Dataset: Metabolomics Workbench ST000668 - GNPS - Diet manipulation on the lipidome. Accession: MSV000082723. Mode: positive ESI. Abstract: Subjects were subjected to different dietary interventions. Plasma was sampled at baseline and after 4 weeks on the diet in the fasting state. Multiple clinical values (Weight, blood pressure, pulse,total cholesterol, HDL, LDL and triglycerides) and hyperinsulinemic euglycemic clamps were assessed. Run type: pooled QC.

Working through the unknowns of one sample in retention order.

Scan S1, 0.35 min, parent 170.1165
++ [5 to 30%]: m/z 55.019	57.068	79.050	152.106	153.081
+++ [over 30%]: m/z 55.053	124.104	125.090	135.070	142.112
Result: Losses from the precursor: H2O to 152.106. Fragments with one fitting formula: 55.053 C4H7+, 55.019 C3H3O+. Formula: undetermined. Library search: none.

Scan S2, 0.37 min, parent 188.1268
++ [5 to 30%]: m/z 55.057	104.992	105.995	125.095	135.081 [C9H11O+ (loss of 2 H2O + NH3)]	142.123 [C8H16NO+ (loss of CH2O2)]	153.091 [C9H13O2+ (loss of H2O + NH3)]	170.098	188.125
+++ [over 30%]: m/z 170.118 [C9H16NO2+ (loss of H2O)]
Result: Best ion formula, uncertain: C9H18NO3+. This spectrum alone may not be enough to confirm it. Estimated probability 0.77.
Structure candidates for C9H17NO3 [M+H]+, most likely first: 8-amino-7-oxononanoic acid, CC(N)C(=O)CCCCCC(=O)O (0.20); other (0.80)

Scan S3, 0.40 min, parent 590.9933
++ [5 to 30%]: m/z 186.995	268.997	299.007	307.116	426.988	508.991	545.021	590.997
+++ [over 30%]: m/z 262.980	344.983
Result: Reads as inorganic or metal-containing ion. Estimated probability 0.80.

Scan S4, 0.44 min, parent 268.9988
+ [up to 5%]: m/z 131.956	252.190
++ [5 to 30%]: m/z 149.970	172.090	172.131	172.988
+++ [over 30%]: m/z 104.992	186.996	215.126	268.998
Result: Reads as salt cluster ion (C6H9O6Na4+). Estimated probability 0.97.

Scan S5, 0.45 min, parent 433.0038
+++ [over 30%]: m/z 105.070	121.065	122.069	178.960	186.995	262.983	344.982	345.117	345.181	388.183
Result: Reads as salt cluster ion (C10H15O10Na6+). This scan alone may not settle the call. Estimated probability 0.66.

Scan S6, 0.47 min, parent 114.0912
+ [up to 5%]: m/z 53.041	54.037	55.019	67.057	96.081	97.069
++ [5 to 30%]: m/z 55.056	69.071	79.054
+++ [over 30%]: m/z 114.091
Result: Best ion formula, uncertain: C6H12NO+. This spectrum alone may not be enough to confirm it.

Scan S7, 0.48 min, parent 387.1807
+ [up to 5%]: m/z 69.035	79.055	129.056	147.064	267.123	281.101
++ [5 to 30%]: m/z 119.048	121.064 [C8H9O+]
+++ [over 30%]: m/z 105.070 [C8H9+]	387.181 [C22H27O6+ precursor]
Result: [M+H]+ of C22H26O6; best candidate, uncertain: Cc1ccc(C2OC3COC(c4ccc(C)cc4)OC3C(C(O)CO)O2)cc1. Estimated probability 0.62.
Structure candidates for C22H26O6 [M+H]+, most likely first: Cc1ccc(C2OC3COC(c4ccc(C)cc4)OC3C(C(O)CO)O2)cc1 (0.62); Cc1ccc(COC2OC3COC(c4ccc(C)cc4)OC3C(O)C2O)cc1 (0.05); other (0.33)

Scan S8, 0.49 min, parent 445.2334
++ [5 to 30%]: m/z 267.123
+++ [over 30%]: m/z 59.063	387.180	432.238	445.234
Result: Ion formula C24H33N2O6+; adduct and structure open. This ion alone may not settle the call. Some main peaks are unassigned, so the spectrum may be mixed.

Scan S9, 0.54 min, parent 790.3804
+ [up to 5%]: m/z 105.070	121.064	411.168	486.284 [C28H40NO6+]
++ [5 to 30%]: m/z 267.122 [C14H19O5+]	425.134	790.377 [C44H56NO12+ precursor]
+++ [over 30%]: m/z 387.180 [C22H27O6+]	404.207 [C22H30NO6+]
Result: [2M+NH4]+ of C22H26O6; best candidate, uncertain: Cc1ccc(C2OC3COC(c4ccc(C)cc4)OC3C(C(O)CO)O2)cc1. This ion alone may not settle the call. Estimated probability 0.56.

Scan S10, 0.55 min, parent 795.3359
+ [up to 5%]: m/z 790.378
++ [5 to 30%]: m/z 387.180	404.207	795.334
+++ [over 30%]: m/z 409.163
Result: [2M+Na]+ of C22H26O6; best candidate, uncertain: Cc1ccc(C2OC3COC(c4ccc(C)cc4)OC3C(C(O)CO)O2)cc1. This ion alone may not settle the call. Estimated probability 0.55.

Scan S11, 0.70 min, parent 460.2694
+ [up to 5%]: m/z 295.118
++ [5 to 30%]: m/z 135.081 [C9H11O+]	281.139 [C15H21O5+]
+++ [over 30%]: m/z 119.086 [C9H11+]	415.213 [C24H31O6+ (loss of C2H7N)]	460.271 [C26H38NO6+ precursor]
Result: Best ion formula, uncertain: C26H38NO6+. Estimated probability 0.59.

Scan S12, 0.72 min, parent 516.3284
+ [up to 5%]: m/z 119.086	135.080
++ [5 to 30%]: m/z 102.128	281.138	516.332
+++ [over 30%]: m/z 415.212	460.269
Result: Fragments with one fitting formula: 102.128 C6H16N+. Candidate ion formulas, none certain: C30H46NO6+ (89% of fragment height). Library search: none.

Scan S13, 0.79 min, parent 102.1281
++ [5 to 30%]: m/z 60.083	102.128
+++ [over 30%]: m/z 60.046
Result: Best ion formula, uncertain: C6H16N+. Some main peaks are unassigned, so the spectrum may be mixed.

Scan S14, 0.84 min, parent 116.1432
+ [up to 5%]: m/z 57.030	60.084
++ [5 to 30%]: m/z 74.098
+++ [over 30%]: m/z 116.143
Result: Ion formula C7H18N+; adduct and structure open.

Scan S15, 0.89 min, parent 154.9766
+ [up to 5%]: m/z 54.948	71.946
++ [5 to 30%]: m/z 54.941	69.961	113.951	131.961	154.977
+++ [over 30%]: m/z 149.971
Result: Reads as inorganic or metal-containing ion. Estimated probability 0.80.

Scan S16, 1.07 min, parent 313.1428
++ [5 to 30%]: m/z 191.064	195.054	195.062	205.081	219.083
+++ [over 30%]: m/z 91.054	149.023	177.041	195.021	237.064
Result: [M+H]+ of C19H20O4; a weak lead is Benzyl butyl phthalate, CCCCOC(=O)c1ccccc1C(=O)OCc1ccccc1 or something close to it. Some main peaks are unassigned, so the spectrum may be mixed.

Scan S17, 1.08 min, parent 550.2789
++ [5 to 30%]: m/z 177.045	205.083 [C10H14NaO3+]	219.170 [C10H23N2O3+]	265.108	279.156 [C15H20N4Na+]
+++ [over 30%]: m/z 119.049 [C8H7O+]	149.022	399.182	505.219 [C29H30N4NaO3+ (loss of C2H7N)]	550.281 [C31H37N5NaO3+ precursor]
Result: Best ion formula, uncertain: C31H37N5NaO3+. Estimated probability 0.60.

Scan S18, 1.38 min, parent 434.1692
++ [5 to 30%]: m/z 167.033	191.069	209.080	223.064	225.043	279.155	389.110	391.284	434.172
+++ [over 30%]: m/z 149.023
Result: Reads as siloxane background ion. This scan alone may not settle the call. Estimated probability 0.93.

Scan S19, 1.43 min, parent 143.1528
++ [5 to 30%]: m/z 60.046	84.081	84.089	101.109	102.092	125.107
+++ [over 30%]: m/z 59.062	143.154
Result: Fragments with one fitting formula: 84.081 C5H10N+. Formula: undetermined. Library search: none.

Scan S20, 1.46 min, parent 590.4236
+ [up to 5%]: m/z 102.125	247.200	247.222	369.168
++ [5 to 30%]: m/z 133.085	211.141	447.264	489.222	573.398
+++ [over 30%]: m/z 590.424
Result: Best ion formula, uncertain: C31H60NO9+. This scan alone may not settle the call.

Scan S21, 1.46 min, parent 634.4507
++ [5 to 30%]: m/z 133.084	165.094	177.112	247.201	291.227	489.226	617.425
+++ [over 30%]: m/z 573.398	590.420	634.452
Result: Best ion formula, uncertain: C33H64NO10+. This scan alone may not settle the call.

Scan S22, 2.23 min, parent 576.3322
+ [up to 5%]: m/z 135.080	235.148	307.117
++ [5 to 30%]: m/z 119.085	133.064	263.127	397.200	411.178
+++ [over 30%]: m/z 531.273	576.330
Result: Losses from the precursor: C2H7N to 531.273. Fragments with one fitting formula: 119.085 C9H11+. Candidate ion formulas, none certain: C35H46NO6+ (92% of fragment height); C28H51NO9P+ (97% of fragment height). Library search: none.

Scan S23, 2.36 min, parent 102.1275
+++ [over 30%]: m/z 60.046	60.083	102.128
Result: Best ion formula, uncertain: C6H16N+. Some main peaks are unassigned, so the spectrum may be mixed.

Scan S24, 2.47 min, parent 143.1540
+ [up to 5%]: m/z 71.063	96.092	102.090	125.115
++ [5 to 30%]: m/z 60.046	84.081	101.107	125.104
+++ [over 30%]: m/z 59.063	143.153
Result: Likely formula C8H18N2 ([M+H]+, ion C8H19N2+).

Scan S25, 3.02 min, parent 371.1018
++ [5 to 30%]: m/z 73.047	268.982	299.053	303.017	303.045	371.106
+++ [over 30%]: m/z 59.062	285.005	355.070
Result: Reads as siloxane background ion. Estimated probability 0.95.

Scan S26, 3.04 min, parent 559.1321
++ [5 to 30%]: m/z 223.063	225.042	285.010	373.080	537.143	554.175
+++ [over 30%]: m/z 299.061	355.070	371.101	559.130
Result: Reads as siloxane background ion. Estimated probability 0.95.

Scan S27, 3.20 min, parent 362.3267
+ [up to 5%]: m/z 57.072	71.087	271.263 [C17H35O2+ (loss of C3H9NO2)]
++ [5 to 30%]: m/z 253.252 [C17H33O+]	362.325 [C20H44NO4+ precursor]
+++ [over 30%]: m/z 327.289 [C20H39O3+ (loss of H2O + NH3)]	345.300 [C20H41O4+ (loss of NH3)]
Result: Probably MG 17:0, C20H40O4, as [M+NH4]+. Estimated probability 0.83.

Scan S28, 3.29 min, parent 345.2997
+ [up to 5%]: m/z 71.087	313.306	328.205
++ [5 to 30%]: m/z 57.072	199.025	253.253 [C17H33O+ (loss of C3H8O3)]	271.264 [C17H35O2+ (loss of C3H6O2)]	328.081	345.299 [C20H41O4+ precursor]
+++ [over 30%]: m/z 327.288 [C20H39O3+ (loss of H2O)]
Result: Tentatively the lipid MG 17:0 (C20H40O4, [M+H]+). This scan alone may not settle the call. Estimated probability 0.68.

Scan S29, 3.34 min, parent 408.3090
+ [up to 5%]: m/z 178.121	362.300
++ [5 to 30%]: m/z 167.033 [C8H7O4+]	236.162	250.177	266.172	279.158 [C16H23O4+]	391.282 [C24H39O4+ (loss of NH3)]	408.306
+++ [over 30%]: m/z 149.023 [C8H5O3+]
Result: Likely formula C24H38O4 ([M+NH4]+, ion C24H42NO4+). Estimated probability 0.84.
Structure candidates for C24H38O4 [M+NH4]+, most likely first: Bis(2-ethylhexyl) terephthalate, CCCCC(CC)COC(=O)c1ccc(C(=O)OCC(CC)CCCC)cc1 (0.30); bis(2-ethylhexyl) benzene-1,3-dicarboxylate, CCCCC(CC)COC(=O)c1cccc(C(=O)OCC(CC)CCCC)c1 (0.09); dioctyl benzene-1,4-dicarboxylate, CCCCCCCCOC(=O)c1ccc(C(=O)OCCCCCCCC)cc1 (0.06); bis(6-methylheptyl) benzene-1,3-dicarboxylate, CC(C)CCCCCOC(=O)c1cccc(C(=O)OCCCCCC(C)C)c1 (0.04); dioctyl benzene-1,3-dicarboxylate, CCCCCCCCOC(=O)c1cccc(C(=O)OCCCCCCCC)c1 (0.04); other (0.47)

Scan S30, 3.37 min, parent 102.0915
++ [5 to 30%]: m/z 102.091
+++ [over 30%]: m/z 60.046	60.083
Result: Best ion formula, uncertain: C5H12NO+. Some main peaks are unassigned, so the spectrum may be mixed.

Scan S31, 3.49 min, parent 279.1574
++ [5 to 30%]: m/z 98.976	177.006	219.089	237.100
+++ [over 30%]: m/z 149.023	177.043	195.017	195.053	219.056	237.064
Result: Likely formula C16H22O4 ([M+H]+, ion C16H23O4+). Some main peaks are unassigned, so the spectrum may be mixed.

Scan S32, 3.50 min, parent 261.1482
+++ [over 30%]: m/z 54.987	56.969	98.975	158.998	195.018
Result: Best ion formula, uncertain: C16H21O3+. This ion alone may not settle the call.

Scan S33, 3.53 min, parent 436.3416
+ [up to 5%]: m/z 191.071 [C11H11O3+]
++ [5 to 30%]: m/z 150.026	151.028	167.033 [C8H7O4+]	279.159 [C16H23O4+]	383.330	393.291
+++ [over 30%]: m/z 149.023 [C8H5O3+]	391.284 [C24H39O4+ (loss of C2H7N)]	436.341 [C26H46NO4+ precursor]
Result: Best ion formula, uncertain: C26H46NO4+. Estimated probability 0.51.

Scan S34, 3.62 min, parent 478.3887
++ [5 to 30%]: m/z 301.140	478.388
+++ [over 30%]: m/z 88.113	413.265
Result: Best ion formula, uncertain: C29H52NO4+. This scan alone may not settle the call. Some main peaks are unassigned, so the spectrum may be mixed.
